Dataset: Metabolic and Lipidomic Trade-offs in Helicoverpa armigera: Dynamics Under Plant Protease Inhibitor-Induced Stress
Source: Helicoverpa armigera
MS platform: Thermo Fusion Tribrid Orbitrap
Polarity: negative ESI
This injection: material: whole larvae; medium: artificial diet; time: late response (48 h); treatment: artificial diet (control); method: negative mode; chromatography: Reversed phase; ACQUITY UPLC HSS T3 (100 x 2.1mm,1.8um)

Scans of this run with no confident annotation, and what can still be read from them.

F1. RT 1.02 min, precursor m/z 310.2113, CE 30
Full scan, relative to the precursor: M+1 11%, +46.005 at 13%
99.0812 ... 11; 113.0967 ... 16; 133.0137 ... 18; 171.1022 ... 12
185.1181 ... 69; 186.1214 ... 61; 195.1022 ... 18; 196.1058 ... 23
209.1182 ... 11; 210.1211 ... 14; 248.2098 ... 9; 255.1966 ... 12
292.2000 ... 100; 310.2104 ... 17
Precursor loses H2O to 292.2000. The ion is C18H29O4-. The selected precursor is its M+1 isotope peak.

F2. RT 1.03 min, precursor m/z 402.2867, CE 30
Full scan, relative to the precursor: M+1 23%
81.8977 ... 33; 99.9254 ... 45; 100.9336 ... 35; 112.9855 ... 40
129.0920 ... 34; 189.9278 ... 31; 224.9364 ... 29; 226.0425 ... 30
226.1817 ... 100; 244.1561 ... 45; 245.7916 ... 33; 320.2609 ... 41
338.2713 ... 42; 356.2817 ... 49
Precursor loses CH2O2 to 356.2817, CH2O2 + H2O to 338.2713. Peaks explained: 356.2817 C20H38NO4-, 226.1817 C13H24NO2-. The ion is C21H40NO6-. Much of the strong signal is not assigned to this ion.

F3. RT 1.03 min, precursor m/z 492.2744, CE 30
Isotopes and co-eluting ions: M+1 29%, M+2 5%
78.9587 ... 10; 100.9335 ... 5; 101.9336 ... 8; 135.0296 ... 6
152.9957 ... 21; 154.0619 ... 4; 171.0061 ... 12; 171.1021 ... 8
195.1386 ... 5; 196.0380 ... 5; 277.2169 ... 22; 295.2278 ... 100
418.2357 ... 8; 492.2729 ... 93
Fragment formulas: 295.2278 C18H31O3-, 277.2169 C18H29O2-, 152.9957 C3H6O5P-. Tentatively the lipid LPE 18:2;O (C23H44NO8P, [M-H]-). Estimated probability 0.88.

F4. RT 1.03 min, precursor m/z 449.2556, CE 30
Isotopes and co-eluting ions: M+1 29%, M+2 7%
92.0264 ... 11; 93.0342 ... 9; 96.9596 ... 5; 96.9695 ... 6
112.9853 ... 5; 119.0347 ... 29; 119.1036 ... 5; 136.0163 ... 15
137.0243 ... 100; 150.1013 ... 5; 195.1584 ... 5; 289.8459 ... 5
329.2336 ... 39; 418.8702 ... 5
Main product ions: 329.2336 C18H33O5-, 137.0243 C7H5O3-, 119.0347 C4H7O4-. Likely formula C25H38O7 ([M-H]-, ion C25H37O7-). Estimated probability 0.84.

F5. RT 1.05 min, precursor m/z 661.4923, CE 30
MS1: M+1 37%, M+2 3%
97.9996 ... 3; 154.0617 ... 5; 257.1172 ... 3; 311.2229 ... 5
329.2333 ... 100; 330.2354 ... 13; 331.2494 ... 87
Ranked ion formulas (unconfirmed): C37H65N4O6-, score 0.26. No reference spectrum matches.

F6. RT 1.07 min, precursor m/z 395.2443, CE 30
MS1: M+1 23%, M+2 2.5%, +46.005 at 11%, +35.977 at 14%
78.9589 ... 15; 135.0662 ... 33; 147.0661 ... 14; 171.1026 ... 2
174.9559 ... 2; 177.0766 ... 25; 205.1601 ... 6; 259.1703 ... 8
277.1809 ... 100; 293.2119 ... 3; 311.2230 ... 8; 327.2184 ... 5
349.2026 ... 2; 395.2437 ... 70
Peaks explained: 277.1809 C17H25O3-, 177.0766 C7H13O5-, 135.0662 C5H11O4-. Tentative composition C22H35O6-. Possibly formed in the source. Estimated probability 0.78.

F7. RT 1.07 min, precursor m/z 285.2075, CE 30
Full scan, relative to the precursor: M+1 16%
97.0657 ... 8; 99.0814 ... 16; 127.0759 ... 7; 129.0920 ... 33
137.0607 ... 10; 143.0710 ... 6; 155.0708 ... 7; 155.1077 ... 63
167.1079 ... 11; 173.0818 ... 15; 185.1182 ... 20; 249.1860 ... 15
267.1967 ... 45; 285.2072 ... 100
Precursor loses H2O to 267.1967, 2 H2O to 249.1860. Fragments: 267.1967 C16H27O3-, 155.1077 C9H15O2-, 129.0920 C7H13O2-. Tentatively the lipid FA 16:1;O2 (C16H30O4, [M-H]-). Estimated probability 0.51.

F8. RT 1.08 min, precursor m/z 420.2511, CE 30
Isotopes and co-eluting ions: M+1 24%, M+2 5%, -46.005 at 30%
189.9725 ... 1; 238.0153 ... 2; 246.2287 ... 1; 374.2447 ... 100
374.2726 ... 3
Precursor loses CH2O2 to 374.2447. Tentative composition C22H34N3O5-. Estimated probability 0.83.

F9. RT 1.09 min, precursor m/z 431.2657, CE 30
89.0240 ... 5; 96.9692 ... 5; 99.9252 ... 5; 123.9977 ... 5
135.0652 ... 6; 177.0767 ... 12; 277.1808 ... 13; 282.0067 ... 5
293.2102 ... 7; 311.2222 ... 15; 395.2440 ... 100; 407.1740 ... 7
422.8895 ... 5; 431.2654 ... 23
Precursor loses 2 H2O to 395.2440. Fragment formulas: 395.2440 C22H35O6-, 311.2222 C18H31O4-, 177.0767 C7H13O5-. Tentative composition C22H39O8-. Estimated probability 0.68. The spectrum may be mixed.

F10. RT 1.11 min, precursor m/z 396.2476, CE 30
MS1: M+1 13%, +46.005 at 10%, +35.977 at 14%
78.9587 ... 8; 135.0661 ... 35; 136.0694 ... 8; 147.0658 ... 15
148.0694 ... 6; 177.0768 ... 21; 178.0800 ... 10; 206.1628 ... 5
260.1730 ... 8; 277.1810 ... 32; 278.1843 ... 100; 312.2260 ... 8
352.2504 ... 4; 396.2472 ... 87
Tentative composition C22H35O6-. The selected precursor is its M+1 isotope peak.

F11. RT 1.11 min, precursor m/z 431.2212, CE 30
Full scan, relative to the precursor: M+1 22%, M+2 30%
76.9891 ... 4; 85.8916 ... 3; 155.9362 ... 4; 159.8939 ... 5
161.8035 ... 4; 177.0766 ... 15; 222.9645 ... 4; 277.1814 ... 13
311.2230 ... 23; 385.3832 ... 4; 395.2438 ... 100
Precursor loses HCl to 395.2438. Assigned ions: 395.2438 C22H35O6-, 311.2230 C18H31O4-, 277.1814 C17H25O3-, 177.0766 C7H13O5-. Tentatively CC(C)(C)c1cc(CCC(=O)OCC(CO)(CO)CO)cc(C(C)(C)C)c1O (C22H36O6, [M+Cl]-). Estimated probability 0.50.
Candidates for C22H36O6 [M+Cl]-, with the chance of each: CC(C)(C)c1cc(CCC(=O)OCC(CO)(CO)CO)cc(C(C)(C)C)c1O: 50% | CC(C)(C)c1cc(CCC(=O)C(O)C(CO)(CO)CO)cc(C(C)(C)C)c1O: 4% | CCCCc1cc(CCC(=O)OCC(CO)(CO)CO)cc(CCCC)c1O: 3% | none of these: 43%

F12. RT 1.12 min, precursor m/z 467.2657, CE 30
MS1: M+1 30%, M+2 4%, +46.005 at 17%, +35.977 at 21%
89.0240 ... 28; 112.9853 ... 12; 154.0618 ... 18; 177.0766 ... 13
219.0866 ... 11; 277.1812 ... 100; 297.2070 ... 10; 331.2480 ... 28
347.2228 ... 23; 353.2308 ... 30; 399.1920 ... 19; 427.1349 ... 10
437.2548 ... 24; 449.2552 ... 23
Precursor loses H2O to 449.2552, CH2O to 437.2548. Tentative composition C25H39O8-. Estimated probability 0.68.

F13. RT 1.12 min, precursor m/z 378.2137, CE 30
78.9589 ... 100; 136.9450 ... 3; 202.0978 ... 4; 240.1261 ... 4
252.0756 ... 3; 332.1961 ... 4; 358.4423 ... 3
Tentative composition C18H34O6P-. The selected precursor is its M+1 isotope peak. Estimated probability 0.78.

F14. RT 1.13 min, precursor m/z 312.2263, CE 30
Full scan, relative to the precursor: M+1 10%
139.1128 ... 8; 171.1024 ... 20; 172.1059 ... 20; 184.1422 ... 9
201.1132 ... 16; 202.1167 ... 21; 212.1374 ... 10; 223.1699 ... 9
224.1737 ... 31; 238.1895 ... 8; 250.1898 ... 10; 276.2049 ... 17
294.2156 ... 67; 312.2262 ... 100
Precursor loses H2O to 294.2156, 2 H2O to 276.2049. The ion is C18H31O4-. The selected precursor is its M+1 isotope peak.

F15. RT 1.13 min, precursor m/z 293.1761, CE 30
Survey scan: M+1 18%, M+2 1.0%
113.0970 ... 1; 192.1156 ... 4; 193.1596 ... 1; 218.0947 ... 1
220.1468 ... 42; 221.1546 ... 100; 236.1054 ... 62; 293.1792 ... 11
[M-H]- of C17H26O4; a weak lead is CC(C)(C)C1=CC(O)(CCC(=O)O)C=C(C(C)(C)C)C1=O or something close to it. Estimated probability 0.52.
Candidates for C17H26O4 [M-H]-, with the chance of each: CC(C)(C)C1=CC(O)(CCC(=O)O)C=C(C(C)(C)C)C1=O: 34% | 2-(3,5-ditert-butyl-4-hydroxyphenoxy)propanoic acid, CC(Oc1cc(C(C)(C)C)c(O)c(C(C)(C)C)c1)C(=O)O: 10% | none of these: 56%
